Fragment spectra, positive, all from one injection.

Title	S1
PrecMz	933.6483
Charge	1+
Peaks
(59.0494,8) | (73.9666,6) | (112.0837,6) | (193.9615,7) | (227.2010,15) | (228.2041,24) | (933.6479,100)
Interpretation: Ion formula probably C48H94NaO15+. A better scan would help confirm this. RT 9.3 min.

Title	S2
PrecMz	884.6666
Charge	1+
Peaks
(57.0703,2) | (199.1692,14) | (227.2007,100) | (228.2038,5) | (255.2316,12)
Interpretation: Ion C46H94NO14+, likely [M+NH4]+ of C46H90O14; structure open. Estimated probability 0.95. RT 9.3 min.
Candidates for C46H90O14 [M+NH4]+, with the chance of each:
CCCCCCCCCCCC(=O)OCCOCCOCCOCCOCCOCCOCCOCCOCCOCCOCCOC(=O)CCCCCCCCCCC 0.30
CCCCCCCCCCCCCC(=O)OCCOCCOCCOCCOCCOCCOCCOCCOCCOCCOCCOC(=O)CCCCCCCCC (in silico) 0.08
none of these 0.62
Peak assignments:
255.2316 C16H31O2+
227.2007 C14H27O2+
199.1692 C12H23O2+

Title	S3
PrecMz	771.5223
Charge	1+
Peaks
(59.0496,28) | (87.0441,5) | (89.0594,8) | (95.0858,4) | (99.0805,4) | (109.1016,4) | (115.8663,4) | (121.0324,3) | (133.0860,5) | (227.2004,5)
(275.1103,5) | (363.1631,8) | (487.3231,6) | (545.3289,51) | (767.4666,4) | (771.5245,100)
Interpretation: Ion formula probably C40H76NaO12+. Estimated probability 0.66. RT 9.3 min.
Peak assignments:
771.5245 precursor
545.3289 C26H50NaO10+
487.3231 C24H48NaO8+
363.1631 C14H28NaO9+
275.1103 C10H20NaO7+
227.2004 C14H27O2+
109.1016 C8H13+
99.0805 C6H11O+
95.0858 C7H11+
89.0594 C4H9O2+
87.0441 C4H7O2+
59.0496 C3H7O+

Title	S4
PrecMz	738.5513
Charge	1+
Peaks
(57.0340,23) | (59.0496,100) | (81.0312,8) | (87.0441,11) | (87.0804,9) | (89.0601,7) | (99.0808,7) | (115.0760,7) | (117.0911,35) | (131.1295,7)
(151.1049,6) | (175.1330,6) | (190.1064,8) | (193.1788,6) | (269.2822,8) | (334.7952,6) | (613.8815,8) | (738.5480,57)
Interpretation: By mass alone: 131.1295 C5H15N4+, 117.0911 C6H13O2+, 99.0808 C6H11O+, 89.0601 C4H9O2+, 87.0804 C5H11O+, 87.0441 C4H7O2+, 59.0496 C3H7O+, 57.0340 C3H5O+. No confident formula. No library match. RT 9.3 min.

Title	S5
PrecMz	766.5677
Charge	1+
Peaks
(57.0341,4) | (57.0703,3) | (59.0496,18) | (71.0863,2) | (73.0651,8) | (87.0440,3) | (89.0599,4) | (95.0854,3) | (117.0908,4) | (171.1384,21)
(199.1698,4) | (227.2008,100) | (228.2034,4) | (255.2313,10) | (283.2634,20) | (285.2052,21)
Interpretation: By mass alone: 171.1384 C10H19O2+, 73.0651 C4H9O+, 59.0496 C3H7O+. No confident formula. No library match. RT 9.3 min.

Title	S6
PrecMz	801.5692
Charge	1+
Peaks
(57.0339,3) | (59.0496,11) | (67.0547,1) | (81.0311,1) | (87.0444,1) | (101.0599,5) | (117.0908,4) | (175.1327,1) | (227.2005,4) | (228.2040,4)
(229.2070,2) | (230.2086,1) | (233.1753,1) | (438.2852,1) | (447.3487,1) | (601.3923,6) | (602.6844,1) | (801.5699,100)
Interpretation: Tentatively CCCCCCCCCCCC(=O)OCCOCCOCCOCCOCCOCCOCCOCCOCCOC(=O)CCCCCCCCCCC or a related isomer (C42H82O12, [M+Na]+). This ion alone may not settle the call. Estimated probability 0.54. RT 9.3 min.
Peak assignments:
801.5699 precursor
601.3923 C30H58NaO10+
233.1753 C12H25O4+
227.2005 C14H27O2+
175.1327 C9H19O3+
117.0908 C6H13O2+
101.0599 C5H9O2+
87.0444 C4H7O2+
81.0311 C3H6NaO+
67.0547 C5H7+
59.0496 C3H7O+
57.0339 C3H5O+

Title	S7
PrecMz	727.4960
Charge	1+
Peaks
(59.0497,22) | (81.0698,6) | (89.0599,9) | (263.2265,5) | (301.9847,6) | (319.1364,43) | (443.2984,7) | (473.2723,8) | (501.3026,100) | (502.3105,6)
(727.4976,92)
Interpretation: By mass alone: 89.0599 C4H9O2+, 81.0698 C6H9+, 59.0497 C3H7O+. No confident formula. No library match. RT 9.3 min.

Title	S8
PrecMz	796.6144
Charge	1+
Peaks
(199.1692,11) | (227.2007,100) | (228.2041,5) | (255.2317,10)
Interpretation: Tentatively CCCCCCCCCCCC(=O)OCCOCCOCCOCCOCCOCCOCCOCCOCCOC(=O)CCCCCCCCCCC or a related isomer (C42H82O12, [M+NH4]+). Estimated probability 0.59. RT 9.3 min.
Candidates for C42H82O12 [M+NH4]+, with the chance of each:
CCCCCCCCCCCC(=O)OCCOCCOCCOCCOCCOCCOCCOCCOCCOC(=O)CCCCCCCCCCC 0.59
CCCCCCCCCCCCCC(=O)OCCOCCOCCOCCOCCOCCOCCOCCOCCOC(=O)CCCCCCCCC (in silico) 0.03
none of these 0.38
Peak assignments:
255.2317 C16H31O2+
227.2007 C14H27O2+
199.1692 C12H23O2+

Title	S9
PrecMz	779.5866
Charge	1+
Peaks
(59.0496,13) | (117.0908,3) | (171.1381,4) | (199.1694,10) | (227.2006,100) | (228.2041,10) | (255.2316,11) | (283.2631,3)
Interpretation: Ion formula probably C42H83O12+. This ion alone may not settle the call. Estimated probability 0.89. RT 9.4 min.
Peak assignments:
255.2316 C16H31O2+
227.2006 C14H27O2+
199.1694 C12H23O2+
59.0496 C3H7O+

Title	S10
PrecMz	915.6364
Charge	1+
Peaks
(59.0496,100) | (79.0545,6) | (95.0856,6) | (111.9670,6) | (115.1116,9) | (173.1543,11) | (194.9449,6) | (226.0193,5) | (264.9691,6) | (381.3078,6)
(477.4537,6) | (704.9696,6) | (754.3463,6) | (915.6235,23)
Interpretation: By mass alone: 115.1116 C7H15O+, 95.0856 C7H11+, 79.0545 C6H7+, 59.0496 C3H7O+. No confident formula. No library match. RT 9.4 min.

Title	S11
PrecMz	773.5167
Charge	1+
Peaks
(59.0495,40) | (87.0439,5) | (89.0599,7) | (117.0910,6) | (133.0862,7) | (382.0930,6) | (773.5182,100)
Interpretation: Ion C40H78KO11+, likely [M+K]+ of C40H78O11; structure open. This ion alone may not settle the call. Estimated probability 0.79. RT 9.4 min.
Peak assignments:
773.5182 precursor
117.0910 C6H13O2+
87.0439 C4H7O2+
59.0495 C3H7O+

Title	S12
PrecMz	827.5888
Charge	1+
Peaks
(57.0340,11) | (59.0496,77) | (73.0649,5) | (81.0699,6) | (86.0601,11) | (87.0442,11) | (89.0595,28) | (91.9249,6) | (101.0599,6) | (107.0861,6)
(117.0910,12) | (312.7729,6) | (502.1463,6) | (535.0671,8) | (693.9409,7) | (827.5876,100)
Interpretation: By mass alone: 117.0910 C6H13O2+, 107.0861 C8H11+, 101.0599 C5H9O2+, 89.0595 C4H9O2+, 87.0442 C4H7O2+, 86.0601 C4H8NO+, 81.0699 C6H9+, 73.0649 C4H9O+, 59.0496 C3H7O+, 57.0340 C3H5O+. Often a marker: 89.0595 (polyethylene glycol unit); isomers are possible. No confident formula. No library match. RT 9.4 min.

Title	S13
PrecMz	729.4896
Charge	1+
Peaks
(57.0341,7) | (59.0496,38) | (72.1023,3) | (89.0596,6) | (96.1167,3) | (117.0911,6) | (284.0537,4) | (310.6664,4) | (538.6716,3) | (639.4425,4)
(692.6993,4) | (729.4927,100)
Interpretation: Ion formula probably C38H74KO10+. This ion alone may not settle the call. Estimated probability 0.55. RT 9.4 min.
Peak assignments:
729.4927 precursor
117.0911 C6H13O2+
59.0496 C3H7O+
57.0341 C3H5O+

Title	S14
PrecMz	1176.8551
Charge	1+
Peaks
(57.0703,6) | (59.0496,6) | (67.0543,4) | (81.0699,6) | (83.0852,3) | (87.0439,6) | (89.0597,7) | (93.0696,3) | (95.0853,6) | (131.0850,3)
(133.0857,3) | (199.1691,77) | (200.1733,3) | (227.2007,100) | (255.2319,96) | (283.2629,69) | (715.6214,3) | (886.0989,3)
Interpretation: By mass alone: 95.0853 C7H11+, 89.0597 C4H9O2+, 87.0439 C4H7O2+, 81.0699 C6H9+, 59.0496 C3H7O+, 57.0703 C4H9+. No confident formula. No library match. RT 9.5 min.

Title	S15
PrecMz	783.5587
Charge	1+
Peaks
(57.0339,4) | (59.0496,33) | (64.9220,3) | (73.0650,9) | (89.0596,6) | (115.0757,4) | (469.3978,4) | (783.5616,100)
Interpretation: By mass alone: 115.0757 C6H11O2+, 89.0596 C4H9O2+, 73.0650 C4H9O+, 59.0496 C3H7O+, 57.0339 C3H5O+. Often a marker: 89.0596 (polyethylene glycol unit); isomers are possible. No confident formula. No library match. RT 9.5 min.

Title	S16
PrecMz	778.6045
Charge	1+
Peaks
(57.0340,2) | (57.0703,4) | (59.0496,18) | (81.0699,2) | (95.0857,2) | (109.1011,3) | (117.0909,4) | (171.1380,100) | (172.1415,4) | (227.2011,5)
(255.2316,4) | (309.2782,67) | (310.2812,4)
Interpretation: By mass alone: 171.1380 C10H19O2+, 59.0496 C3H7O+. No confident formula. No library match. RT 9.5 min.

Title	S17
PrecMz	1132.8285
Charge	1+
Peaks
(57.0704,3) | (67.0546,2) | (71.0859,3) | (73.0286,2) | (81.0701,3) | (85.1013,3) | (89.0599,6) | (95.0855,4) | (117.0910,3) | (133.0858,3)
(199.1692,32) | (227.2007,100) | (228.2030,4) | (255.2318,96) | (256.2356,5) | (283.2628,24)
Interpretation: Ion formula probably C58H118NO19+. Estimated probability 0.54. RT 9.5 min.
Candidates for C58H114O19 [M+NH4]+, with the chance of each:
CCCCCCCCCCCCCC(=O)OCCOCCOCCOCCOCCOCCOCCOCCOCCOCCOCCOCCOCCOCCOCCOCCOC(=O)CCCCCCCCCCC (in silico) 0.16
none of these 0.84
Peak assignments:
283.2628 C18H35O2+
255.2318 C16H31O2+
227.2007 C14H27O2+
199.1692 C12H23O2+
95.0855 C7H11+
89.0599 C4H9O2+

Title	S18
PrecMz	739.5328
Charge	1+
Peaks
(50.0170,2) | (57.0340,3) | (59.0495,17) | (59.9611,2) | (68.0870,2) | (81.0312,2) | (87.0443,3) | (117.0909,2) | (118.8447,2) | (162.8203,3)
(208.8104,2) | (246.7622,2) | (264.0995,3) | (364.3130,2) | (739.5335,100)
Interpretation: Ion C40H76NaO10+, likely [M+Na]+ of C40H76O10; structure open. This ion alone may not settle the call. Estimated probability 0.72. RT 9.5 min.
Peak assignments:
739.5335 precursor
364.3130 C27H40+•
264.0995 C14H16O5+•
117.0909 C6H13O2+
87.0443 C4H7O2+
81.0312 C3H6NaO+
59.0495 C3H7O+
57.0340 C3H5O+

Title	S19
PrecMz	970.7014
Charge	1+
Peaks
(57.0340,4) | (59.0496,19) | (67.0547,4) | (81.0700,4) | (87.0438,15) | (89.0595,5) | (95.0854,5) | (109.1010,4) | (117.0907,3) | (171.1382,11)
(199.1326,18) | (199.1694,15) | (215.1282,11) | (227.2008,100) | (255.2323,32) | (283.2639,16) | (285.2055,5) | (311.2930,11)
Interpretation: By mass alone: 171.1382 C10H19O2+, 87.0438 C4H7O2+, 59.0496 C3H7O+. No confident formula. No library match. RT 9.5 min.

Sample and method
Organism or sample type: Homo sapiens
Instrument: Q Exactive
Study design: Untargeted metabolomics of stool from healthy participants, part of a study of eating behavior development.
Run details: material: stool; extract: ethanol-water (9:1); method: C18 RP-UHPLC, Q Exactive, positive mode; clinical group: healthy
Study: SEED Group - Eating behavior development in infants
